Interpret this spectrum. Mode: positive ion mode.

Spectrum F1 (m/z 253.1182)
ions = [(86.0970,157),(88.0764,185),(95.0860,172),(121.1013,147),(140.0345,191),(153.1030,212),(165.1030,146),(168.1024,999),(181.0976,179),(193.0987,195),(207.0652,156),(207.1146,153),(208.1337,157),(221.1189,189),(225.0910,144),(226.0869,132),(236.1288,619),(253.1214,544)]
Ion formula probably C12H17N2O4+. Retention 673 s.
Fragment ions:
253.1214 C12H17N2O4+ precursor
207.1146 C11H15N2O2+
207.0652 C11H11O4+
193.0987 C10H13N2O2+
181.0976 C9H13N2O2+
168.1024 C9H14NO2+
165.1030 C9H13N2O+
153.1030 C8H13N2O+
140.0345 C6H6NO3+
121.1013 C9H13+
95.0860 C7H11+
88.0764 C4H10NO+
86.0970 C5H12N+

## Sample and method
Source given for the study: cereal vinegar sediment (food)
Acquired on: Q Exactive HF-X
Material: cereal vinegar sediment
Method: positive mode, HSS T3, Q Exactive HF-X
Extract: 80% methanol
Project: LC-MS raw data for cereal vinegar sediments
